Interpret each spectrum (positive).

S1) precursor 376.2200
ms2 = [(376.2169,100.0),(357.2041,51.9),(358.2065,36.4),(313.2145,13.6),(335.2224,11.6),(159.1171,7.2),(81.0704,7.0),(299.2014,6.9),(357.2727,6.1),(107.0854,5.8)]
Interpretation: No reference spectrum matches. No confident formula. Fragments with one fitting formula: 159.1171 C12H15+, 107.0854 C8H11+, 81.0704 C6H9+. It comes off at 4.3 min.

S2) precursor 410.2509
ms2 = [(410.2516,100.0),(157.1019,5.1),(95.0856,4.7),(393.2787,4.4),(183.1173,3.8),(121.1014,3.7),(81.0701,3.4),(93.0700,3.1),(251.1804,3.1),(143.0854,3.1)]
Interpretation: Best ion formula, uncertain: C20H37NNaO6+. This ion alone may not settle the call. It comes off at 4.2 min.
Fragment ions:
- 410.2516 C20H37NNaO6+ (precursor)
- 251.1804 C19H23+
- 183.1173 C14H15+
- 157.1019 C12H13+
- 143.0854 C11H11+
- 121.1014 C9H13+
- 95.0856 C7H11+
- 93.0700 C7H9+
- 81.0701 C6H9+

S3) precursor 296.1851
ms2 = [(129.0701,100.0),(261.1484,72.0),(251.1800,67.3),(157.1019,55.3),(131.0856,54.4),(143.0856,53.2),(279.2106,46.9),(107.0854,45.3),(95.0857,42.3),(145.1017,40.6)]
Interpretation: Likely formula C16H22O4 ([M+NH4]+, ion C16H26NO4+). It comes off at 4.3 min.
Fragment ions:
- 261.1484 C16H21O3+
- 157.1019 C12H13+
- 145.1017 C11H13+
- 143.0856 C11H11+
- 131.0856 C10H11+
- 129.0701 C10H9+
- 107.0854 C8H11+
- 95.0857 C7H11+

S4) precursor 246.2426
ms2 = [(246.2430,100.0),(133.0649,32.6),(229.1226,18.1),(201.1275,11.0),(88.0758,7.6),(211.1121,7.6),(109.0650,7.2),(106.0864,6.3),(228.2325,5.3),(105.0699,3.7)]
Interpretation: Composition C14H32NO2+; not identified further. It comes off at 4.3 min.

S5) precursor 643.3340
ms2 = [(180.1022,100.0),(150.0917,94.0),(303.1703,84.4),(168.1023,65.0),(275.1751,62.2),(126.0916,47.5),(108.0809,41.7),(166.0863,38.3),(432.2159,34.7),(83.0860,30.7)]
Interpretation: Likely formula C33H46N4O9 ([M+H]+, ion C33H47N4O9+). A better scan would help confirm this. It comes off at 4.4 min.
Fragment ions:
- 303.1703 C17H23N2O3+
- 275.1751 C16H23N2O2+
- 180.1022 C10H14NO2+
- 168.1023 C9H14NO2+
- 166.0863 C9H12NO2+
- 150.0917 C9H12NO+
- 126.0916 C7H12NO+
- 108.0809 C7H10N+
- 83.0860 C6H11+

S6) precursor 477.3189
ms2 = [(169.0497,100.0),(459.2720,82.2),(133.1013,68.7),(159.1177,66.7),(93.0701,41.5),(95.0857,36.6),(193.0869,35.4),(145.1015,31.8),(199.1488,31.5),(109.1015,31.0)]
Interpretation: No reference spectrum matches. No confident formula. Fragments with one fitting formula: 159.1177 C12H15+, 145.1015 C11H13+, 133.1013 C10H13+, 109.1015 C8H13+, 95.0857 C7H11+, 93.0701 C7H9+. It comes off at 4.4 min.

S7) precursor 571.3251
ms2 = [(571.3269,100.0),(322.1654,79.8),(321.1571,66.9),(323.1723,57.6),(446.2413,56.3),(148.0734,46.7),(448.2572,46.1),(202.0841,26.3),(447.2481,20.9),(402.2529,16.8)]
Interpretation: Best ion formula, uncertain: C32H44N4NaO4+. It comes off at 4.3 min.
Fragment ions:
- 571.3269 C32H44N4NaO4+ (precursor)
- 448.2572 C25H35N3NaO3+
- 447.2481 C25H34N3NaO3+•
- 446.2413 C25H33N3NaO3+
- 202.0841 C10H13NNaO2+
- 148.0734 C7H11NNaO+

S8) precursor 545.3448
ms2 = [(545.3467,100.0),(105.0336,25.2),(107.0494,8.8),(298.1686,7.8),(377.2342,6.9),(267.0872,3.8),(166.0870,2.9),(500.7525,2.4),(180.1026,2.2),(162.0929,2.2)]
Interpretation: Best ion formula, uncertain: C30H50NaO7+. A better scan would help confirm this. It comes off at 4.2 min.
Fragment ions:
- 545.3467 C30H50NaO7+ (precursor)
- 377.2342 C22H33O5+
- 267.0872 C13H15O6+
- 107.0494 C7H7O+
- 105.0336 C7H5O+

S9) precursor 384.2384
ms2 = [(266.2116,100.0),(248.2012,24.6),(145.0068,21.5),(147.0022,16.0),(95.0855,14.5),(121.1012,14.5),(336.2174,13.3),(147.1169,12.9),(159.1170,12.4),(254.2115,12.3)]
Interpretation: Best ion formula, uncertain: C20H34NO6+. It comes off at 4.2 min.
Fragment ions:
- 336.2174 C19H30NO4+
- 266.2116 C16H28NO2+
- 254.2115 C15H28NO2+
- 248.2012 C16H26NO+
- 159.1170 C12H15+
- 147.1169 C11H15+
- 121.1012 C9H13+
- 95.0855 C7H11+

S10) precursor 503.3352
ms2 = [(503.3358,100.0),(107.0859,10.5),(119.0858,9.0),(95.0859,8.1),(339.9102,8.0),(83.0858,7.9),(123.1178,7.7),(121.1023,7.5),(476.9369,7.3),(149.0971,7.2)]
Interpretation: Best ion formula, uncertain: C28H48NaO6+. A better scan would help confirm this. It comes off at 4.4 min.
Fragment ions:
- 503.3358 C28H48NaO6+ (precursor)
- 149.0971 C10H13O+
- 123.1178 C9H15+
- 121.1023 C9H13+
- 119.0858 C9H11+
- 107.0859 C8H11+
- 95.0859 C7H11+
- 83.0858 C6H11+

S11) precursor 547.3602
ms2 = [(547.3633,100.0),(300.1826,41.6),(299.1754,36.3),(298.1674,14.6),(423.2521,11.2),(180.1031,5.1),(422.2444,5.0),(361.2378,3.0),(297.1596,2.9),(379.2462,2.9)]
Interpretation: Best ion formula, uncertain: C30H52NaO7+. A better scan would help confirm this. It comes off at 4.2 min.

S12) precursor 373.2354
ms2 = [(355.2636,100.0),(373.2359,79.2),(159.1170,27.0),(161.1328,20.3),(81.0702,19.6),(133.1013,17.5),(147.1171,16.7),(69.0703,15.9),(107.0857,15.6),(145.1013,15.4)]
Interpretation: Best ion formula, uncertain: C21H34NaO4+. It comes off at 4.3 min.
Fragment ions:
- 373.2359 C21H34NaO4+ (precursor)
- 161.1328 C12H17+
- 159.1170 C12H15+
- 147.1171 C11H15+
- 145.1013 C11H13+
- 133.1013 C10H13+
- 107.0857 C8H11+
- 81.0702 C6H9+
- 69.0703 C5H9+
Possible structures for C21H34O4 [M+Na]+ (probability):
- 0.38 Tetrahydrocorticosterone, CC12CC(O)C3C(CCC4CC(O)CCC43C)C1CCC2C(=O)CO
- 0.62 other

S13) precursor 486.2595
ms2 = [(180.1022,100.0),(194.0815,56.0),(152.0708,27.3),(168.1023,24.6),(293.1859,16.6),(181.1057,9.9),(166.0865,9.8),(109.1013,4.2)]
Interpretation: Likely formula C26H35N3O6 ([M+H]+, ion C26H36N3O6+). It comes off at 4.2 min.
Fragment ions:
- 293.1859 C16H25N2O3+
- 194.0815 C10H12NO3+
- 180.1022 C10H14NO2+
- 168.1023 C9H14NO2+
- 166.0865 C9H12NO2+
- 152.0708 C8H10NO2+
- 109.1013 C8H13+
Possible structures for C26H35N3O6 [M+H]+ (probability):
- 0.12 CCC1C(=O)NC(Cc2[nH]c(Cc3[nH]c(C=O)c(C)c3CCC(=O)O)c(CCC(=O)O)c2C)C1C (in silico)
- 0.88 other

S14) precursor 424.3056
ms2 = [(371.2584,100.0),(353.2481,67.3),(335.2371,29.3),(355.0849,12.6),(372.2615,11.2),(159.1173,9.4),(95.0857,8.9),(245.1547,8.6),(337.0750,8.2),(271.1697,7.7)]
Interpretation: [M+NH4]+ of C24H38O5; probably 3-Dehydrocholic acid, CC(CCC(=O)O)C1CCC2C3C(O)CC4CC(=O)CCC4(C)C3CC(O)C12C or a near isomer. It comes off at 4.3 min.
Fragment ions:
- 371.2584 C24H35O3+
- 353.2481 C24H33O2+
- 335.2371 C24H31O+
- 159.1173 C12H15+
- 95.0857 C7H11+
Possible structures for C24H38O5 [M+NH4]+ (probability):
- 0.38 3-Dehydrocholic acid, CC(CCC(=O)O)C1CCC2C3C(O)CC4CC(=O)CCC4(C)C3CC(O)C12C
- 0.62 other

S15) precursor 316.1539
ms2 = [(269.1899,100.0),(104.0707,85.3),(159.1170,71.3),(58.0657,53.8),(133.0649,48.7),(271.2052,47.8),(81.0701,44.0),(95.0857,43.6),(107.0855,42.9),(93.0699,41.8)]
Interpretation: Composition C18H22NO4+; not identified further. A better scan would help confirm this. It comes off at 4.3 min.
Fragment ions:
- 159.1170 C12H15+
- 133.0649 C9H9O+
- 107.0855 C8H11+
- 95.0857 C7H11+
- 93.0699 C7H9+
- 81.0701 C6H9+

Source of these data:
Organism or sample type: Rattus norvegicus
MS platform: Q Exactive
Preparation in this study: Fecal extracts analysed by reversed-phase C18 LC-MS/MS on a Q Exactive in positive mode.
Material: feces
Setting: normal light-dark cycle
Treatment: prebiotic diet
Project: ONR Primary - Rat - fecal
Repository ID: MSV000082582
